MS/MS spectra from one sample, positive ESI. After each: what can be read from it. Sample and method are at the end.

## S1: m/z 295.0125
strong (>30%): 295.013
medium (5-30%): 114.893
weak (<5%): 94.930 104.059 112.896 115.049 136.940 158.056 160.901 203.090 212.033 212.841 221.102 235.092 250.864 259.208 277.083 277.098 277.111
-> Likely inorganic or metal-containing ion. Estimated probability 0.80. It comes off at 26 s.

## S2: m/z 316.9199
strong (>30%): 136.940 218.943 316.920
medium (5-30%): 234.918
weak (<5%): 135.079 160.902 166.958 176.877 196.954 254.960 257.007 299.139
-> Reads as salt cluster ion (C4H9O8PNaK2+). Estimated probability 0.97. It comes off at 26 s.

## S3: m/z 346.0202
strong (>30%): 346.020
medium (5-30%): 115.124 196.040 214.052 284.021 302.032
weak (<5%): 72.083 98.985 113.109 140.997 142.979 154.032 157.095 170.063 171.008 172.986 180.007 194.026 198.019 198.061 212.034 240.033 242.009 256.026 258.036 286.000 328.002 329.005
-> Likely metal adduct ion. Estimated probability 0.65. It comes off at 26 s.

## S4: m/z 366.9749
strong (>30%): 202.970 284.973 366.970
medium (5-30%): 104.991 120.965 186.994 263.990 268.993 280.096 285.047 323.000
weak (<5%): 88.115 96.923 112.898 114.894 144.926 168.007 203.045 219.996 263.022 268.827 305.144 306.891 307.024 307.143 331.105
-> Likely inorganic or metal-containing ion. Estimated probability 0.80. It comes off at 27 s.

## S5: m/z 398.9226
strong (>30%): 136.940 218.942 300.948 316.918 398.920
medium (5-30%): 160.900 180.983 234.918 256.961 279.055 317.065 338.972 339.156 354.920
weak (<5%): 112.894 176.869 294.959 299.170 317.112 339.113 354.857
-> Likely inorganic or metal-containing ion. Estimated probability 0.80. It comes off at 27 s.

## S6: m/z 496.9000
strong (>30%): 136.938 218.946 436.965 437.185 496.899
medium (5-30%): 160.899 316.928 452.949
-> Likely inorganic or metal-containing ion. Estimated probability 0.65. It comes off at 27 s.

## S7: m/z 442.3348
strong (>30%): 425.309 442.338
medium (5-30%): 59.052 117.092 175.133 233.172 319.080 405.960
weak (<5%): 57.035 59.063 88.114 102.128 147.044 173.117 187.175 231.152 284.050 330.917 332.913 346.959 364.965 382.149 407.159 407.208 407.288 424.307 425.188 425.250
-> Neutral losses: NH3 to 425.309. Small ions: 117.092 C6H13O2+. Candidate ion formulas, none certain: C25H48NO3S+, score 0.16. It comes off at 29 s.

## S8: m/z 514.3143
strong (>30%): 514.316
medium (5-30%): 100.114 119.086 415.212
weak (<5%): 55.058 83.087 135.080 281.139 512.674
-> Small ions: 119.086 C9H11+, 83.087 C6H11+. It comes off at 29 s.

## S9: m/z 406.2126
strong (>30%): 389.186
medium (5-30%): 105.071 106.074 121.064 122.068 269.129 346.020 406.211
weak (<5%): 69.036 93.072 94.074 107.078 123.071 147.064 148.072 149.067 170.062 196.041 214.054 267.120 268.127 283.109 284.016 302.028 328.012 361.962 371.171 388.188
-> Tentative composition C22H30NO6+. What was isolated is the M+2 isotope of that ion. Estimated probability 0.74. It comes off at 31 s.

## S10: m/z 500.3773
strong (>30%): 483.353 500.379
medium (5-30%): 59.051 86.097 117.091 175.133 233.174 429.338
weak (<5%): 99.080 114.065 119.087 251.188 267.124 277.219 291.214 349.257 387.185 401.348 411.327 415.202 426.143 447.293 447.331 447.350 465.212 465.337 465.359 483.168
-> [M+NH4]+ of C24H50O9; best candidate, uncertain: PPG (8), CC(O)COC(C)COC(C)COC(C)COC(C)COC(C)COC(C)COC(C)CO. Likely class: Organooxygen compounds. A better scan would help confirm this. Estimated probability 0.64. It comes off at 32 s.
Annotated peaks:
- 117.091: C6H13O2+
- 175.133: C9H19O3+
- 483.353: C24H51O9+ (NH3 lost)
- 500.379: C24H54NO9+ (precursor)
Possible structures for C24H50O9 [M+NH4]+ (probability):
- PPG (8), CC(O)COC(C)COC(C)COC(C)COC(C)COC(C)COC(C)COC(C)CO: 0.64
- CC(O)COC(C)COC(C)COC(C)COCC(C)OCC(C)OCC(C)OCC(C)O: 0.06
- OCCCOCCCOCCCOCCCOCCCOCCCOCCCOCCCO: 0.04
- other: 0.26

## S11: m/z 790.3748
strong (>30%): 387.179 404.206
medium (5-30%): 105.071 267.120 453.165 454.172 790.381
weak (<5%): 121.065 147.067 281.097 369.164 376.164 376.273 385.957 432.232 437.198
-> Tentative composition C44H56NO12+. This ion alone may not settle the call. It comes off at 32 s.

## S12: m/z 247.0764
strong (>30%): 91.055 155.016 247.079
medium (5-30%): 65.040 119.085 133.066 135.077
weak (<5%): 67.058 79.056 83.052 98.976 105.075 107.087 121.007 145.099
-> Tentative composition C14H15O2S+. Likely class: Benzene and substituted derivatives. Estimated probability 0.77. It comes off at 33 s.
Annotated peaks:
- 91.055: C7H7+
- 119.085: C9H11+
- 155.016: C7H7O2S+ (C7H8 lost)
- 247.079: C14H15O2S+ (precursor)
Possible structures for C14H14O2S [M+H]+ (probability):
- 1-methyl-4-(4-methylphenyl)sulfonylbenzene, Cc1ccc(S(=O)(=O)c2ccc(C)cc2)cc1: 0.38
- other: 0.62

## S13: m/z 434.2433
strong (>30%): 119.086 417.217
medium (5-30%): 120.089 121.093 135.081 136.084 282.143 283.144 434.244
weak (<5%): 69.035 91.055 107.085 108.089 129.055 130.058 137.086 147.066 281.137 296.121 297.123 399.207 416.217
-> Small ions: 119.086 C9H11+. It comes off at 34 s.

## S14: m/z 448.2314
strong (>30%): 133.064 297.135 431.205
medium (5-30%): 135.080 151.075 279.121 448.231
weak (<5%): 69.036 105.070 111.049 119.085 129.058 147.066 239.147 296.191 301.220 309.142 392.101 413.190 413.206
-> Tentative composition C24H34NO7+. This ion alone may not settle the call. Estimated probability 0.75. It comes off at 34 s.
Annotated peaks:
- 133.064: C9H9O+
- 151.075: C9H11O2+
- 297.135: C15H21O6+
- 448.231: C24H34NO7+ (precursor)

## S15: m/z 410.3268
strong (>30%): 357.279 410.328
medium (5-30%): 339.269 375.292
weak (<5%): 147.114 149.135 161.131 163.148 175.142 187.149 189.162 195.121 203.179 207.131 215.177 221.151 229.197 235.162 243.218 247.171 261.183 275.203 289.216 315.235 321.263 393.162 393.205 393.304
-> Neutral losses: H2O + NH3 to 375.292. Candidate ion formulas, none certain: C24H44NO4+, score 0.39. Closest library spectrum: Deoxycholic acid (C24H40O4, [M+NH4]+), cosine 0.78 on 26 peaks; too weak to name it. It comes off at 36 s.

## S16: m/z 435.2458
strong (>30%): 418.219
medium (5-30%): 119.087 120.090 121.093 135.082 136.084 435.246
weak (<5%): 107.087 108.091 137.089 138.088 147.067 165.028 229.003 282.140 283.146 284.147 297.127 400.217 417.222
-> Small ions: 135.082 C9H11O+, 119.087 C9H11+. It comes off at 36 s.

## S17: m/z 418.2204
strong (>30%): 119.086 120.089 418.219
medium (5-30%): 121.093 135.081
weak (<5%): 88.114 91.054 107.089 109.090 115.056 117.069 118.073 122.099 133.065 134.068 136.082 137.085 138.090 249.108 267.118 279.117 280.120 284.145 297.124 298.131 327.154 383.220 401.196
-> Small ions: 135.081 C9H11O+, 119.086 C9H11+. It comes off at 39 s.

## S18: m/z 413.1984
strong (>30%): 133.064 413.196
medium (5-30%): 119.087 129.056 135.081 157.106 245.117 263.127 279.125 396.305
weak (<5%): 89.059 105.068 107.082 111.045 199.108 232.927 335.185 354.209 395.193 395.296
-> Small ions: 129.056 C6H9O3+, 111.045 C6H7O2+. It comes off at 41 s.

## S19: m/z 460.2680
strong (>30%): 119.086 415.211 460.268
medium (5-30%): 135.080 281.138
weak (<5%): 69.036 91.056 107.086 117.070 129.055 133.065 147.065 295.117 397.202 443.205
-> Tentative composition C26H38NO6+. Estimated probability 0.59. It comes off at 42 s.
Annotated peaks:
- 119.086: C9H11+
- 135.080: C9H11O+
- 281.138: C15H21O5+
- 415.211: C24H31O6+ (C2H7N lost)
- 460.268: C26H38NO6+ (precursor)

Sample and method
Source: Rattus norvegicus
Material: plasma
Method: RP LC-QTOF
Study: Metabolomics Workbench ST000759 - GNPS - Age and exercise effect on metabolomics in rats
Keywords: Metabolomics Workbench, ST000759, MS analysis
